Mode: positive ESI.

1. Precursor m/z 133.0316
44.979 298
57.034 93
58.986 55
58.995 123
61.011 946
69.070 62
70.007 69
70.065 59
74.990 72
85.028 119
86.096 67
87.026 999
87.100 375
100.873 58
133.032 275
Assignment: C5H9O2S+; most likely C5H8O2S as [M+H]+. No structure assigned. Confidence 0.72. The spectrum may be mixed. RT = 16.8 min Collision energy 50.
Candidates for C5H8O2S [M+H]+, with the chance of each: 19% 3-methylsulfanyloxolan-2-one, CSC1CCOC1=O; 81% not listed
Peaks: m/z 44.979 CHS+ (C4H8O2 lost); m/z 57.034 C3H5O+ (C2H4OS lost); m/z 58.995 C2H3S+ (C3H6O2 lost); m/z 61.011 C2H5S+ (C3H4O2 lost); m/z 69.070 C5H9+ (O2S lost); m/z 74.990 C2H3OS+ (C3H6O lost); m/z 85.028 C4H5O2+ (CH4S lost); m/z 87.026 C4H7S+ (CH2O2 lost); m/z 133.032 C5H9O2S+ precursor

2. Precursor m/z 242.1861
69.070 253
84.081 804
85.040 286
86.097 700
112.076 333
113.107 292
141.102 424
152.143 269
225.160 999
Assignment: C12H24N3O2+; most likely C12H23N3O2 as [M+H]+. No structure assigned. Confidence 0.74. The spectrum may be mixed. RT = 16.8 min Collision energy 50.
Candidates for C12H23N3O2 [M+H]+, with the chance of each: 34% 3-(4-aminobutyl)-6-(2-methylpropyl)piperazine-2,5-dione, CC(C)CC1NC(=O)C(CCCCN)NC1=O; 12% 3-(4-aminobutyl)-6-[(2S)-butan-2-yl]piperazine-2,5-dione, CCC(C)C1NC(=O)C(CCCCN)NC1=O (in silico); 54% not listed
Peaks: m/z 69.070 C5H9+; m/z 84.081 C5H10N+; m/z 85.040 C3H5N2O+; m/z 86.097 C5H12N+; m/z 112.076 C6H10NO+; m/z 113.107 C6H13N2+; m/z 141.102 C7H13N2O+; m/z 152.143 C10H18N+ (C2H6N2O2 lost); m/z 225.160 C12H21N2O2+ (NH3 lost)

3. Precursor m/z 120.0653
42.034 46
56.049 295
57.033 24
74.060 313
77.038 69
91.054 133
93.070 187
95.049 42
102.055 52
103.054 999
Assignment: Composition C4H10NO3+; not identified further. RT = 16.8 min Collision energy 50.

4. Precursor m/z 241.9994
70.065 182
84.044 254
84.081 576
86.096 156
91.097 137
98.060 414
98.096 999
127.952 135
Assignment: Unknown. RT = 16.8 min Collision energy 50.

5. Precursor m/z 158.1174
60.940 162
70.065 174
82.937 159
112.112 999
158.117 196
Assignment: C8H16NO2+; most likely C8H15NO2 as [M+H]+. No structure assigned. Likely class: Carboxylic acids and derivatives. Confidence 0.81. RT = 16.8 min Collision energy 50.
Peaks: m/z 70.065 C4H8N+ (C4H8O2 lost); m/z 112.112 C7H14N+ (CH2O2 lost); m/z 158.117 C8H16NO2+ precursor

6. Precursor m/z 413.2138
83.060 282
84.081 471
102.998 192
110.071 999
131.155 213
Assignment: Ion formula probably C17H29N6O6+. Confidence 0.56. RT = 16.8 min Collision energy 50.
Candidates for C17H28N6O6 [M+H]+, with the chance of each: 7% COC(=O)C(CC(=O)O)NC(=O)C(CCCCN)NC(=O)C(N)Cc1cnc[nH]1 (in silico); 5% histidylglutamyllysine, NCCCCC(NC(=O)C(CCC(=O)O)NC(=O)C(N)Cc1cnc[nH]1)C(=O)O; 88% not listed
Peaks: m/z 83.060 C4H7N2+; m/z 84.081 C5H10N+; m/z 110.071 C5H8N3+

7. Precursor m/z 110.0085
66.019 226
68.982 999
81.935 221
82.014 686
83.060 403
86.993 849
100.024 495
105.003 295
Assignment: Reads as magnesium adduct ion (MgC3H4NO2+). Confidence 0.80. RT = 16.8 min Collision energy 50.

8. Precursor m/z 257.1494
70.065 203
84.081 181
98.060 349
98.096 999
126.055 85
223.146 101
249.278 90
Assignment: C12H21N2O4+; most likely C12H20N2O4 as [M+H]+. No structure assigned. Likely class: Carboxylic acids and derivatives. Confidence 0.75. RT = 16.8 min Collision energy 50.
Candidates for C12H20N2O4 [M+H]+, with the chance of each: 10% CCC(C)C(NC(=O)CN1CCCC1=O)C(=O)O; 6% CC(C)CC(NC(=O)C1CCCN1C=O)C(=O)O (in silico); 5% CCC(C)C(NC(=O)C1CCCN1C=O)C(=O)O (in silico); 3% CC(C)CC(NC(=O)CN1CCCC1=O)C(=O)O; 76% not listed
Peaks: m/z 70.065 C4H8N+; m/z 84.081 C5H10N+; m/z 98.060 C5H8NO+; m/z 98.096 C6H12N+; m/z 126.055 C6H8NO2+

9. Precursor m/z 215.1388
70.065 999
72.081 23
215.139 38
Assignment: Likely H-Pro-Val-OH, CC(C)C(NC(=O)C1CCCN1)C(=O)O or a close isomer (C10H18N2O3, [M+H]+). Likely class: Carboxylic acids and derivatives. Confidence 0.78. RT = 16.8 min Collision energy 50.
Candidates for C10H18N2O3 [M+H]+, with the chance of each: 78% H-Pro-Val-OH, CC(C)C(NC(=O)C1CCCN1)C(=O)O; 22% not listed
Peaks: m/z 70.065 C4H8N+; m/z 215.139 C10H19N2O3+ precursor

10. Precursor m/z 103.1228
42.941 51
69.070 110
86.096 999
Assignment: C5H15N2+; most likely C5H14N2 as [M+H]+. No structure assigned. Likely class: Organonitrogen compounds. Confidence 0.88. RT = 16.8 min Collision energy 50.
Candidates for C5H14N2 [M+H]+, with the chance of each: 37% Cadaverine, NCCCCCN; 6% Dimethylaminopropylamine, CN(C)CCCN; 5% N'-methyl-N'-propan-2-ylmethanediamine, CC(C)N(C)CN; 52% not listed
Peaks: m/z 86.096 C5H12N+ (NH3 lost)

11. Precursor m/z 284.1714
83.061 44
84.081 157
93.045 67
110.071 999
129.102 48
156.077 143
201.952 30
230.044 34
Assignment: Tentatively Histidinyl-Lysine, NCCCCC(NC(=O)C(N)Cc1c[nH]cn1)C(=O)O or a related isomer (C12H21N5O3, [M+H]+). Likely class: Carboxylic acids and derivatives. Confidence 0.51. RT = 16.8 min Collision energy 50.
Candidates for C12H21N5O3 [M+H]+, with the chance of each: 33% Histidinyl-Lysine, NCCCCC(NC(=O)C(N)Cc1c[nH]cn1)C(=O)O; 14% lysylhistidine, NCCCCC(N)C(=O)NC(Cc1cnc[nH]1)C(=O)O; 53% not listed
Peaks: m/z 83.061 C4H7N2+; m/z 84.081 C5H10N+; m/z 93.045 C5H5N2+; m/z 110.071 C5H8N3+; m/z 129.102 C6H13N2O+; m/z 156.077 C6H10N3O2+

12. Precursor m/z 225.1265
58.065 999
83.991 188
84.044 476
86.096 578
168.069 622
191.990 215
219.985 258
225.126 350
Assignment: Composition C8H21N2O3S+; not identified further. Likely class: Organic sulfonic acids and derivatives. A better scan would help confirm this. Confidence 0.98. The spectrum may be mixed. RT = 16.8 min Collision energy 50.
Candidates for C8H21N2O3S [M]+, with the chance of each: 30% 3-aminopropyl-dimethyl-(3-sulfopropyl)azanium, C[N+](C)(CCCN)CCCS(=O)(=O)O; 70% not listed
Peaks: m/z 58.065 C3H8N+; m/z 84.044 C4H6NO+; m/z 86.096 C5H12N+; m/z 168.069 C5H14NO3S+ (C3H7N lost); m/z 225.126 C8H21N2O3S+ precursor

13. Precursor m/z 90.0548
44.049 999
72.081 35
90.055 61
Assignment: Tentatively Alanine, CC(N)C(=O)O (C3H7NO2, [M+H]+). Likely class: Carboxylic acids and derivatives. Confidence 0.51. RT = 16.8 min Collision energy 50.
Candidates for C3H7NO2 [M+H]+, with the chance of each: 51% Alanine, CC(N)C(=O)O; 13% Sarcosine, CNCC(=O)O; 36% not listed
Peaks: m/z 44.049 C2H6N+ (CH2O2 lost); m/z 90.055 C3H8NO2+ precursor

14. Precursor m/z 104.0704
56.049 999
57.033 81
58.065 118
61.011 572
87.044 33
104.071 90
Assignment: C4H10NO2+; most likely C4H9NO2 as [M+H]+. No structure assigned. Confidence 0.86. RT = 16.8 min Collision energy 50.
Candidates for C4H9NO2 [M+H]+, with the chance of each: 11% (3-aminooxetan-3-yl)methanol, NC1(CO)COC1; 89% not listed
Peaks: m/z 56.049 C3H6N+ (CH4O2 lost); m/z 57.033 C3H5O+ (CH5NO lost); m/z 58.065 C3H8N+ (CH2O2 lost); m/z 104.071 C4H10NO2+ precursor

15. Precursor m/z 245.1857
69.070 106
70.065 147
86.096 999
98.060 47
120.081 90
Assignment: Tentatively H-Leu-Ile-OH, CCC(C)C(NC(=O)C(N)CC(C)C)C(=O)O or a related isomer (C12H24N2O3, [M+H]+). Likely class: Carboxylic acids and derivatives. Confidence 0.57. RT = 16.8 min Collision energy 50.
Peaks: m/z 69.070 C5H9+; m/z 70.065 C4H8N+; m/z 86.096 C5H12N+; m/z 98.060 C5H8NO+; m/z 120.081 C8H10N+

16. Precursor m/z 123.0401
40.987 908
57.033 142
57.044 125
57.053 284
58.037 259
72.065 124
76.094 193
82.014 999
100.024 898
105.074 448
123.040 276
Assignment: Reads as magnesium adduct ion (MgC4H7N2O+). Confidence 0.83. The spectrum may be mixed. RT = 16.8 min Collision energy 50.

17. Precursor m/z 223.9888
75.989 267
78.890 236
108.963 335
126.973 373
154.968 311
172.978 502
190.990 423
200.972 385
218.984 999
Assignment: Likely inorganic or metal-containing ion. Confidence 0.80. RT = 16.9 min Collision energy 50.

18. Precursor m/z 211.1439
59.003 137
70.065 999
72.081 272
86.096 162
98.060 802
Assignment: C11H19N2O2+; most likely C11H18N2O2 as [M+H]+. No structure assigned. Likely class: Carboxylic acids and derivatives. Confidence 0.84. RT = 16.9 min Collision energy 50.
Candidates for C11H18N2O2 [M+H]+, with the chance of each: 11% Cyclo(proline-leucine), CC(C)CC1NC(=O)C2CCCN2C1=O; 89% not listed
Peaks: m/z 70.065 C4H8N+; m/z 72.081 C4H10N+; m/z 86.096 C5H12N+; m/z 98.060 C5H8NO+

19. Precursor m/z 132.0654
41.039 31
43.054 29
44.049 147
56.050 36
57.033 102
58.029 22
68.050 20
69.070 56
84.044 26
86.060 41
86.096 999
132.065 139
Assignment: Composition C5H10NO3+; not identified further. Some main peaks are unassigned, so the spectrum may be mixed. The spectrum may be mixed. RT = 16.9 min Collision energy 50.

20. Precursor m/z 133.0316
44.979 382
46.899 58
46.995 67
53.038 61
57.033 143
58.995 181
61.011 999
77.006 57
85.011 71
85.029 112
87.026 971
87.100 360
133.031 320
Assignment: C5H9O2S+; most likely C5H8O2S as [M+H]+. No structure assigned. Confidence 0.73. The spectrum may be mixed. RT = 16.9 min Collision energy 50.
Candidates for C5H8O2S [M+H]+, with the chance of each: 19% 3-methylsulfanyloxolan-2-one, CSC1CCOC1=O; 81% not listed
Peaks: m/z 44.979 CHS+ (C4H8O2 lost); m/z 46.995 CH3S+ (C4H6O2 lost); m/z 53.038 C4H5+ (CH4O2S lost); m/z 57.033 C3H5O+ (C2H4OS lost); m/z 58.995 C2H3S+ (C3H6O2 lost); m/z 61.011 C2H5S+ (C3H4O2 lost); m/z 77.006 C2H5OS+ (C3H4O lost); m/z 85.011 C4H5S+ (CH4O2 lost); m/z 85.029 C4H5O2+ (CH4S lost); m/z 87.026 C4H7S+ (CH2O2 lost); m/z 133.031 C5H9O2S+ precursor

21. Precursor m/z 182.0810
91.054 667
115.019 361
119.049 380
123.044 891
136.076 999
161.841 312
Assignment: Likely Tyrosine, NC(Cc1ccc(O)cc1)C(=O)O (C9H11NO3, [M+H]+). Likely class: Carboxylic acids and derivatives. Confidence 0.89. RT = 16.9 min Collision energy 50.
Candidates for C9H11NO3 [M+H]+, with the chance of each: 89% Tyrosine, NC(Cc1ccc(O)cc1)C(=O)O; 11% not listed
Peaks: m/z 91.054 C7H7+ benzyl/tropylium; m/z 119.049 C8H7O+ (CH5NO2 lost); m/z 123.044 C7H7O2+ (C2H5NO lost); m/z 136.076 C8H10NO+ tyrosine immonium

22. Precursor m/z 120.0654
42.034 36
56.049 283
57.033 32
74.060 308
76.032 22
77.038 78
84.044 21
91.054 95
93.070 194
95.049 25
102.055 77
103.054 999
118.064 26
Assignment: Composition C4H10NO3+; not identified further. RT = 16.9 min Collision energy 50.

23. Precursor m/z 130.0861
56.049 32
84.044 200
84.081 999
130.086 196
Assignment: Tentatively Pipecolic acid, O=C(O)C1CCCCN1 (C6H11NO2, [M+H]+). Likely class: Carboxylic acids and derivatives. Confidence 0.70. RT = 16.9 min Collision energy 50.
Candidates for C6H11NO2 [M+H]+, with the chance of each: 70% Pipecolic acid, O=C(O)C1CCCCN1; 30% not listed
Peaks: m/z 84.044 C4H6NO+ (C2H6O lost); m/z 84.081 C5H10N+ (CH2O2 lost); m/z 130.086 C6H12NO2+ precursor

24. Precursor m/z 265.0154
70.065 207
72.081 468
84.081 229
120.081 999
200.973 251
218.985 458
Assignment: Likely inorganic or metal-containing ion. A better scan would help confirm this. Confidence 0.78. RT = 16.9 min Collision energy 50.

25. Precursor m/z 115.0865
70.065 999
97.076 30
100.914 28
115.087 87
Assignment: Composition C5H11N2O+; not identified further. Likely class: Carboxylic acids and derivatives. Confidence 1.00. RT = 16.9 min Collision energy 50.
Candidates, with the chance of each: 30% Ornithine, NCCCC(N)C(=O)O as [M+H-H2O]+; 8% prolinamide, NC(=O)C1CCCN1 as [M+H]+; 4% 3-aminopiperidin-2-one, NC1CCCNC1=O as [M+H]+; 58% not listed
Peaks: m/z 70.065 C4H8N+ (CH3NO lost); m/z 115.087 C5H11N2O+ precursor

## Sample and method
Sample origin: Escherichia coli
Acquired on: Thermo Orbitrap Exploris 240
Material: culture supernatant
Dose: 4x MIC
Time: 2 h
Strain: clinical isolate
Dataset: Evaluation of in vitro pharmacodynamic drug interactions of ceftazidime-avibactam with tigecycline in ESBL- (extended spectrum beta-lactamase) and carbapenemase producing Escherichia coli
